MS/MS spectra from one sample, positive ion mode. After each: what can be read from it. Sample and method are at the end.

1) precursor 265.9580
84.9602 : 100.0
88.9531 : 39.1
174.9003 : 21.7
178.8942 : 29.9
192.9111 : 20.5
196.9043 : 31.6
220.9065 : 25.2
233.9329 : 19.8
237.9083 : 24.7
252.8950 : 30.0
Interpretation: Likely inorganic or metal-containing ion. The spectrum may be mixed. Observed at 719 s. CE 40.

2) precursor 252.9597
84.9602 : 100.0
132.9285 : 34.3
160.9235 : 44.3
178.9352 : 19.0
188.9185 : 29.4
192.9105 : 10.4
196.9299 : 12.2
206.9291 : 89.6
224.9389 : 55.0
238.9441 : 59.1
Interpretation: Likely inorganic or metal-containing ion. The spectrum may be mixed. Observed at 719 s. CE 40.

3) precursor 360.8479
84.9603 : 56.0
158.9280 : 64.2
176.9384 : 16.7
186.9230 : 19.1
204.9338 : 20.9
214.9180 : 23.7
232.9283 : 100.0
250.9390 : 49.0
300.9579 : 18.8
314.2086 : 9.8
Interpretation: Likely inorganic or metal-containing ion. The spectrum may be mixed. Observed at 719 s. CE 40.

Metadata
Species: Triticum aestivum
Mass spectrometer: Thermo Q Exactive HF-X Orbitrap
Extract: 80% methanol
Material: grain
Strain: Zhengmai 7698
Method: positive polarity, C18
Sample: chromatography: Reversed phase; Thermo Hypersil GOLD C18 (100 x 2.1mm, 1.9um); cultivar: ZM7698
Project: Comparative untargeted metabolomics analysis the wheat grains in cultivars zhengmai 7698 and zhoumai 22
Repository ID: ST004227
